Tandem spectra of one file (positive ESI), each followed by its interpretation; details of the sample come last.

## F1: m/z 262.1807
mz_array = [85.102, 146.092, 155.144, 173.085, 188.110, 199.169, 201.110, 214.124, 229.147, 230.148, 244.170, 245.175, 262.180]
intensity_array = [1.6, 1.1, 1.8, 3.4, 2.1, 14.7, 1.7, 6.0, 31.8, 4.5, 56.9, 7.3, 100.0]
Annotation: The ion is C16H24NO2+. This scan alone may not settle the call. It comes off at 269 s.

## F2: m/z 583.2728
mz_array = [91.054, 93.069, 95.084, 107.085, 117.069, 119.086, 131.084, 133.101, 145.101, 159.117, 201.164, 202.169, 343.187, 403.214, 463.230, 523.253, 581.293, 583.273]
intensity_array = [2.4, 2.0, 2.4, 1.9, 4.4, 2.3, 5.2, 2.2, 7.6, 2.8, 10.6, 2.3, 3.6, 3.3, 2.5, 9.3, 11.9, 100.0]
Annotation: By mass alone: 159.117 C12H15+, 133.101 C10H13+, 119.086 C9H11+, 117.069 C9H9+, 107.085 C8H11+, 93.069 C7H9+, 91.054 C7H7+. Commonly read as 91.054 (benzyl or tropylium), though other structures fit. It comes off at 269 s.

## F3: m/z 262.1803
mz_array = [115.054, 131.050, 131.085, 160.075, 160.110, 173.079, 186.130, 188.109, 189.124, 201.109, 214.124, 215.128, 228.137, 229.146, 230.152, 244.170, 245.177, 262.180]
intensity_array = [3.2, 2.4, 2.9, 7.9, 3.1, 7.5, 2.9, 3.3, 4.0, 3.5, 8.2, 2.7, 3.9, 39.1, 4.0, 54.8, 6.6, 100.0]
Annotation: Ion C16H24NO2+, likely [M+H]+ of C16H23NO2; structure open. It comes off at 270 s.

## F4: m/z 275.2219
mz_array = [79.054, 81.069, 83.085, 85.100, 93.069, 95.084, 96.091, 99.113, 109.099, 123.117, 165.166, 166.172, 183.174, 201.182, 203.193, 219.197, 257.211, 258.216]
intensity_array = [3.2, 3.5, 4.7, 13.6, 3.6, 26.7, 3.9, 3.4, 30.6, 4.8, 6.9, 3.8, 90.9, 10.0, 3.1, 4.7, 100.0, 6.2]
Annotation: The ion is C15H31O4+. Class: Glycerolipids. Estimated probability 1.00. It comes off at 278 s.
Annotated peaks: 83.085: C6H11+; 85.100: C6H13+; 95.084: C7H11+; 123.117: C9H15+; 183.174: C12H23O+ loss of C3H8O3

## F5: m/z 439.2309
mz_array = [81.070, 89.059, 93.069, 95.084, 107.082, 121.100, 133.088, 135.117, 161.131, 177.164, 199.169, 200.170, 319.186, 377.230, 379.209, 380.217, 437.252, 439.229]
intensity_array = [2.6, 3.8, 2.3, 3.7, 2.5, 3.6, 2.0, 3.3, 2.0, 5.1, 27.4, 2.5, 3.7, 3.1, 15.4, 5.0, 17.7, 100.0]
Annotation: Ion C21H36NaO8+, likely [M+Na]+ of C21H36O8; structure open. Class: Carboxylic acids and derivatives. Estimated probability 0.90. It comes off at 278 s.
Possible structures for C21H36O8 [M+Na]+ (probability): [(2S,3S,4R)-2,3,4-triacetyloxytridecyl] acetate, CCCCCCCCCC(OC(C)=O)C(OC(C)=O)C(COC(C)=O)OC(C)=O (16%); [7-acetyloxy-4,4-bis(3-acetyloxypropyl)heptyl] acetate, CC(=O)OCCCC(CCCOC(C)=O)(CCCOC(C)=O)CCCOC(C)=O (9%); not listed (75%)
Annotated peaks: 81.070: C6H9+; 89.059: C4H9O2+; 93.069: C7H9+; 95.084: C7H11+; 121.100: C9H13+; 135.117: C10H15+; 161.131: C12H17+; 199.169: C12H23O2+; 319.186: C17H28NaO4+; 377.230: C20H34NaO5+ loss of CH2O3; 380.217: C21H32O6+•; 439.229: C21H36NaO8+ (precursor)

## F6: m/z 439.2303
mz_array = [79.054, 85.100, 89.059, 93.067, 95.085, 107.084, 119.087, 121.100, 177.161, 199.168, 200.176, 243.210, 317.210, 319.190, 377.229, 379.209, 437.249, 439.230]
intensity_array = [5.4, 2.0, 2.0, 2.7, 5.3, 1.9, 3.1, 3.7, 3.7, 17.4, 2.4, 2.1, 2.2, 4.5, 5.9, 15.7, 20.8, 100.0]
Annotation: Ion C21H36NaO8+, likely [M+Na]+ of C21H36O8; structure open. Class: Carboxylic acids and derivatives. Estimated probability 0.87. It comes off at 279 s.
Possible structures for C21H36O8 [M+Na]+ (probability): [(2S,3S,4R)-2,3,4-triacetyloxytridecyl] acetate, CCCCCCCCCC(OC(C)=O)C(OC(C)=O)C(COC(C)=O)OC(C)=O (16%); [7-acetyloxy-4,4-bis(3-acetyloxypropyl)heptyl] acetate, CC(=O)OCCCC(CCCOC(C)=O)(CCCOC(C)=O)CCCOC(C)=O (9%); not listed (75%)
Annotated peaks: 79.054: C6H7+; 89.059: C4H9O2+; 95.085: C7H11+; 199.168: C12H23O2+; 243.210: C18H27+; 317.210: C20H29O3+; 319.190: C19H27O4+; 377.229: C20H34NaO5+ loss of CH2O3; 379.209: C21H31O6+ loss of H5NaO2; 439.230: C21H36NaO8+ (precursor)

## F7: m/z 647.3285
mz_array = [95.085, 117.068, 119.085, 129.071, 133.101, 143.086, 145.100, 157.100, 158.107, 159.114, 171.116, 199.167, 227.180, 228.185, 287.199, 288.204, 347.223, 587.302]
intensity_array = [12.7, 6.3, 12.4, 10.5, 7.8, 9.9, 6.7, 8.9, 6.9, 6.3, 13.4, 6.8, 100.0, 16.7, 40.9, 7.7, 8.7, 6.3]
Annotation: By mass alone: 171.116 C13H15+, 157.100 C12H13+, 143.086 C11H11+, 133.101 C10H13+, 119.085 C9H11+, 95.085 C7H11+. It comes off at 279 s.

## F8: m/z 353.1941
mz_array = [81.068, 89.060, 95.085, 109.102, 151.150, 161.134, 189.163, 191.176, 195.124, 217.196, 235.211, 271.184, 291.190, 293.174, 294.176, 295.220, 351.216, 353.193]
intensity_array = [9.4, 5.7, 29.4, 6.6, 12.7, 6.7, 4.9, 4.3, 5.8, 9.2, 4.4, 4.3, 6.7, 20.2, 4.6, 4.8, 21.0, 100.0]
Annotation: By mass alone: 95.085 C7H11+. It comes off at 282 s.

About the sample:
Species: Homo sapiens
Acquired on: maXis
Study design: Fecal swab extracts from American Gut participants were profiled by untargeted LC-MS/MS. The design compares people who eat more than 30 types of plants per week with those who eat fewer than 10.
Material: feces (swab extract)
Extract: 90% ethanol-water
Title: AMG Veg 500 09222016
Keywords: fecal, American Gut, plant eaters
